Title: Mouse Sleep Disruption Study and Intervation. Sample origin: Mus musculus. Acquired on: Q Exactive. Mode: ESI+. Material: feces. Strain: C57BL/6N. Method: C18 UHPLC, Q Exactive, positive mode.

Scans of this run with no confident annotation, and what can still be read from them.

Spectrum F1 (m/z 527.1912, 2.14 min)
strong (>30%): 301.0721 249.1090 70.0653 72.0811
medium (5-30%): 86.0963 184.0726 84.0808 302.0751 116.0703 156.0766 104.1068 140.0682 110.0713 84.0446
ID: Fragments with one fitting formula: 86.0963 C5H12N+, 72.0811 C4H10N+, 70.0653 C4H8N+. Commonly read as 70.0653 (proline immonium), though other structures fit.

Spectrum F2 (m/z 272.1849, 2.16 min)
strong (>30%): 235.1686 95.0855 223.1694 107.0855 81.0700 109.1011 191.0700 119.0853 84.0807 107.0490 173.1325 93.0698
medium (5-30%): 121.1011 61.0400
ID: Ion C14H26NO4+, likely [M+H]+ of C14H25NO4; structure open. A better scan would help confirm this. (p = 0.72)

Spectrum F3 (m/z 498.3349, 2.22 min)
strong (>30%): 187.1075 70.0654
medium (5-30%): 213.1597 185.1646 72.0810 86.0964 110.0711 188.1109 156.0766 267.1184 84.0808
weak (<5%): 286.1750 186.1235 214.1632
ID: Fragments with one fitting formula: 86.0964 C5H12N+, 72.0810 C4H10N+, 70.0654 C4H8N+. Commonly read as 86.0964 (leucine or isoleucine immonium), 70.0654 (proline immonium), though other structures fit.

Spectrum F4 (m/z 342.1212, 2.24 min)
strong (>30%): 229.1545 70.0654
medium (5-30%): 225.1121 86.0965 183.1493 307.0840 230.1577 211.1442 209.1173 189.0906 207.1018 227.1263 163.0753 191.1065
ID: Fragments: 307.0840 C12H19O7S+, 163.0753 C10H11O2+. Ion formula probably C12H24NO8S+.

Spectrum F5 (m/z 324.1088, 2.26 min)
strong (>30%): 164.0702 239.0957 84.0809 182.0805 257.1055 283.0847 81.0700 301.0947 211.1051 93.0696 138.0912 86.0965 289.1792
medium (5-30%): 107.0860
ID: Tentative formulas, best first: C12H22NO7S+ (86% of fragment height). Fragments with one fitting formula: 93.0696 C7H9+, 84.0809 C5H10N+, 81.0700 C6H9+. Commonly read as 84.0809 (lysine or pipecolate immonium), though other structures fit.

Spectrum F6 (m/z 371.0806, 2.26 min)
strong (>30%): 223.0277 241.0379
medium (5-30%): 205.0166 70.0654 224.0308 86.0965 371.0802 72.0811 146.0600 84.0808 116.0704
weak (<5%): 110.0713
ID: Reads as metal adduct ion. (p = 0.79)

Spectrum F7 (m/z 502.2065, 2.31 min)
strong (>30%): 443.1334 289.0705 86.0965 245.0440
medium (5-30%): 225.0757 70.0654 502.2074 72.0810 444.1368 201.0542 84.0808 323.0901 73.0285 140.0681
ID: Tentative formulas, best first: C26H32NO9+ (85% of fragment height). If C26H32NO9+: main product ions: 443.1334 C23H23O9+, 323.0901 C19H15O5+, 289.0705 C15H13O6+, 245.0440 C13H9O5+, 225.0757 C11H13O5+, 201.0542 C12H9O3+. Mass differences fit C3H9N to 443.1334.

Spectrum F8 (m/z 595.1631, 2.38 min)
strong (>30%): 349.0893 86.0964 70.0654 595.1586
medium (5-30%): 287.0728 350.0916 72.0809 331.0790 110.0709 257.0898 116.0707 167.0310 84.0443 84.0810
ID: Fragments with one fitting formula: 86.0964 C5H12N+, 72.0809 C4H10N+, 70.0654 C4H8N+. Commonly read as 86.0964 (leucine or isoleucine immonium), 70.0654 (proline immonium), though other structures fit.

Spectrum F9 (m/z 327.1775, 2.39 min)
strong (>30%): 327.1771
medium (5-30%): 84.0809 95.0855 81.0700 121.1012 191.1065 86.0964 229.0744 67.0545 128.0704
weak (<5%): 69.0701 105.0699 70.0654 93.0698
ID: Fragments with one fitting formula: 95.0855 C7H11+, 84.0809 C5H10N+, 81.0700 C6H9+. Commonly read as 84.0809 (lysine or pipecolate immonium), though other structures fit.

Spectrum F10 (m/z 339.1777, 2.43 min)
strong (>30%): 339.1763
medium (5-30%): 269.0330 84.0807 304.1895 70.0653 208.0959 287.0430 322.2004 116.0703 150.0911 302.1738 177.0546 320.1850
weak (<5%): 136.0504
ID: Fragments with one fitting formula: 116.0703 C5H10NO2+, 84.0807 C5H10N+, 70.0653 C4H8N+. Commonly read as 84.0807 (lysine or pipecolate immonium), 70.0653 (proline immonium), though other structures fit.

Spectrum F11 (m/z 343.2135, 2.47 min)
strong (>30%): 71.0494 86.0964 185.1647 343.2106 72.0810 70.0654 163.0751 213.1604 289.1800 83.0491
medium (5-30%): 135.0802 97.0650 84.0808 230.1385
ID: Tentative formulas, best first: C17H32N2O3P+ (96% of fragment height). Fragments with one fitting formula: 86.0964 C5H12N+, 72.0810 C4H10N+, 71.0494 C4H7O+. Commonly read as 86.0964 (leucine or isoleucine immonium), though other structures fit.

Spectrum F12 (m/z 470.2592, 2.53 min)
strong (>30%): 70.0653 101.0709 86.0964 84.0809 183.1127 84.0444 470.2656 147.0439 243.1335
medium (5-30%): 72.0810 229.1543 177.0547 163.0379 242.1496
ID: Ion formula probably C21H36N5O7+. This ion alone may not settle the call. (p = 0.56)

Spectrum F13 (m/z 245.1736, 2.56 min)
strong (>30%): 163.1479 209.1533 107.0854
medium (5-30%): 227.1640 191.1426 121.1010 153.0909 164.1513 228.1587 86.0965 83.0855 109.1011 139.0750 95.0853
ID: Mass differences fit H2O to 227.1640, 2 H2O to 209.1533, 3 H2O to 191.1426. Fragments with one fitting formula: 109.1011 C8H13+, 86.0965 C5H12N+, 83.0855 C6H11+.

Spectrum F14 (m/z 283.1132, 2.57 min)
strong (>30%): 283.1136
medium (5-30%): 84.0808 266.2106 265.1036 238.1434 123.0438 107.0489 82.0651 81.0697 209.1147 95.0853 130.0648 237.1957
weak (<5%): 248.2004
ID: Mass differences fit H2O to 265.1036. Fragments with one fitting formula: 95.0853 C7H11+, 82.0651 C5H8N+, 81.0697 C6H9+.

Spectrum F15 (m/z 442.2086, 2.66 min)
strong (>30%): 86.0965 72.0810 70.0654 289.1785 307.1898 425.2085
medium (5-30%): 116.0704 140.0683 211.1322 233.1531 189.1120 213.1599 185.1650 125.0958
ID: Fragments with one fitting formula: 86.0965 C5H12N+, 72.0810 C4H10N+, 70.0654 C4H8N+. Commonly read as 86.0965 (leucine or isoleucine immonium), 70.0654 (proline immonium), though other structures fit.

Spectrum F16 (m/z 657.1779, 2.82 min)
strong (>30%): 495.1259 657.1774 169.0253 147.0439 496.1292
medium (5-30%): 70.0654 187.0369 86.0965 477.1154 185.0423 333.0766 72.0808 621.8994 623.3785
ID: Mass differences fit C6H10O5 to 495.1259, C6H12O6 to 477.1154. Fragments with one fitting formula: 86.0965 C5H12N+, 72.0808 C4H10N+, 70.0654 C4H8N+. Commonly read as 86.0965 (leucine or isoleucine immonium), 70.0654 (proline immonium), though other structures fit.

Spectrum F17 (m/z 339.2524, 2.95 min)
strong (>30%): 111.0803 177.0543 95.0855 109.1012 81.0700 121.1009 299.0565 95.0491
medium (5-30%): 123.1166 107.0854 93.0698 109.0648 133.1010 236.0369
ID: Fragments with one fitting formula: 109.1012 C8H13+, 95.0855 C7H11+, 81.0700 C6H9+.

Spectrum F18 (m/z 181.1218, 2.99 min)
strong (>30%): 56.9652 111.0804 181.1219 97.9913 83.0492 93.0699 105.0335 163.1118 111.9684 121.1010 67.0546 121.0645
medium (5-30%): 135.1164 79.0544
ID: Assigned ions: 163.1118 C11H15O+, 121.0645 C8H9O+, 111.0804 C7H11O+, 93.0699 C7H9+, 83.0492 C5H7O+, 67.0546 C5H7+. Ion formula C11H17O2+; adduct and structure open. (p = 1.00)

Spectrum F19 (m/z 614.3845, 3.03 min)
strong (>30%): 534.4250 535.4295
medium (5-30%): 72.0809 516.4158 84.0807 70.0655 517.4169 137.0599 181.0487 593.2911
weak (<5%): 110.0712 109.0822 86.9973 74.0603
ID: Fragments with one fitting formula: 84.0807 C5H10N+, 72.0809 C4H10N+, 70.0655 C4H8N+. Commonly read as 84.0807 (lysine or pipecolate immonium), though other structures fit.

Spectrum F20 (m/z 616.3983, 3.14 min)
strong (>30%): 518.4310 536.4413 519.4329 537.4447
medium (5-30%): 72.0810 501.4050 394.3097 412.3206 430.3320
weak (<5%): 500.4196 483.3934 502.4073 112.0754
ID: Main product ions: 536.4413 C31H58N3O4+, 518.4310 C31H56N3O3+, 72.0810 C4H10N+. Ion C31H58N3O7S+, likely [M+H]+ of C31H57N3O7S; structure open. Likely class: Steroids and steroid derivatives. (p = 0.87).
Possible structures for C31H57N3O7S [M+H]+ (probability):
  CC(CCC(=O)NCCCCNCCCN)C1CCC2C3C(O)CC4CC(OS(=O)(=O)O)CCC4(C)C3CC(O)C12C (in silico): 7%
  CC(CCC(=O)NCCCNCCCCN)C1CCC2C3C(O)CC4CC(OS(=O)(=O)O)CCC4(C)C3CC(O)C12C (in silico): 7%
  not listed: 86%

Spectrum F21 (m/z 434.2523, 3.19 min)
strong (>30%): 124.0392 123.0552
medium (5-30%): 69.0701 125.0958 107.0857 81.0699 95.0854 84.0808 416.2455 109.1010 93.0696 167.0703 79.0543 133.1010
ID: Fragments with one fitting formula: 107.0857 C8H11+, 81.0699 C6H9+, 69.0701 C5H9+.

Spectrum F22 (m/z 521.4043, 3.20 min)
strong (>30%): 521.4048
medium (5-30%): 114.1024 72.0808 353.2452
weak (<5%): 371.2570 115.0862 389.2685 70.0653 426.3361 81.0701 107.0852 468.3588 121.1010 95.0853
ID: Ion formula probably C29H53N4O4+. (p = 0.58)

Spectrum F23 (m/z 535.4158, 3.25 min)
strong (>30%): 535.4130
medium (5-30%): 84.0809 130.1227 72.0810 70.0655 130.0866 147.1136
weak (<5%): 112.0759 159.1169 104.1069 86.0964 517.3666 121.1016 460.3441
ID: Fragments with one fitting formula: 130.1227 C7H16NO+, 84.0809 C5H10N+, 72.0810 C4H10N+. Commonly read as 84.0809 (lysine or pipecolate immonium), though other structures fit.

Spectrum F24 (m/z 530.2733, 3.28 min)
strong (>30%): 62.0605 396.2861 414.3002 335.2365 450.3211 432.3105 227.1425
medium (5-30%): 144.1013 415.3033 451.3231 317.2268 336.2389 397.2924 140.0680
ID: Peaks explained: 450.3211 C26H44NO5+, 432.3105 C26H42NO4+, 335.2365 C24H31O+, 227.1425 C16H19O+, 144.1013 C7H14NO2+, 62.0605 C2H8NO+. Ion formula probably C26H44NO8S+. Likely class: Steroids and steroid derivatives. (p = 0.70)

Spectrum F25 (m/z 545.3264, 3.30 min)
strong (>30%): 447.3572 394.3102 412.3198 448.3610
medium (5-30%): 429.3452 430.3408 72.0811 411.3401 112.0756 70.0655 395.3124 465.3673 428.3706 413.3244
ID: Fragments: 447.3572 C27H47N2O3+, 411.3401 C24H47N2OS+, 72.0811 C4H10N+. Ion C27H49N2O7S+, likely [M+H]+ of C27H48N2O7S; structure open. Likely class: Steroids and steroid derivatives. (p = 0.87).
Possible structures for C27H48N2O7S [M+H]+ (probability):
  CC(CCC(=O)NCCCN)C1CCC2C3C(O)CC4CC(OS(=O)(=O)O)CCC4(C)C3CC(O)C12C (in silico): 17%
  CC(CCC(=O)NCCCN)C1CCC2C3C(OS(=O)(=O)O)CC4CC(O)CCC4(C)C3CC(O)C12C (in silico): 4%
  not listed: 79%

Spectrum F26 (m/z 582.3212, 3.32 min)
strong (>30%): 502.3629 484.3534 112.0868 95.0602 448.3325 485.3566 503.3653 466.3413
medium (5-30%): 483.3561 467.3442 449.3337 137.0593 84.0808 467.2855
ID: Assigned ions: 502.3629 C29H48N3O4+, 484.3534 C29H46N3O3+, 112.0868 C5H10N3+. Ion C29H48N3O7S+, likely [M+H]+ of C29H47N3O7S; structure open. Likely class: Steroids and steroid derivatives. (p = 0.74)

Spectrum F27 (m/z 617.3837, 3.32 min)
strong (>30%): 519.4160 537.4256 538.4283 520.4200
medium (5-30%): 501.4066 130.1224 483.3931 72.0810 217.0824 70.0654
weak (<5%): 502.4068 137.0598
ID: Mass differences fit SO3 to 537.4256. Fragments with one fitting formula: 72.0810 C4H10N+, 70.0654 C4H8N+.

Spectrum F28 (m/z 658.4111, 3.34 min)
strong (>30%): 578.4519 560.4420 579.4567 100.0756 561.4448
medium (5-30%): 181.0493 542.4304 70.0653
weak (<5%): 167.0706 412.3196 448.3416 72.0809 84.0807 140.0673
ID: Peaks explained: 578.4519 C33H60N3O5+, 560.4420 C33H58N3O4+, 181.0493 C9H9O4+, 167.0706 C9H11O3+, 100.0756 C5H10NO+, 70.0653 C4H8N+. Ion formula probably C33H60N3O8S+. (p = 0.61).
Possible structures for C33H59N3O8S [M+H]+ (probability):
  CC(=O)NCCCCNCCCNC(=O)CCC(C)C1CCC2C3C(O)CC4CC(OS(=O)(=O)O)CCC4(C)C3CC(O)C12C (in silico): 8%
  CC(=O)NCCCNCCCCNC(=O)CCC(C)C1CCC2C3C(O)CC4CC(OS(=O)(=O)O)CCC4(C)C3CC(O)C12C (in silico): 4%
  CC(=O)NCCCCNCCCNC(=O)CCC(C)C1CCC2C3C(OS(=O)(=O)O)CC4CC(O)CCC4(C)C3CC(O)C12C (in silico): 3%
  not listed: 85%

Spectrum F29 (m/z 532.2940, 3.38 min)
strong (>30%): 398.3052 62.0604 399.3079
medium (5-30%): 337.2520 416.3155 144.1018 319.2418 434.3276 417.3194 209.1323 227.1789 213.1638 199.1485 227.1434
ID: Main product ions: 337.2520 C24H33O+, 62.0604 C2H8NO+. Ion formula C26H46NO8S+; adduct and structure open.
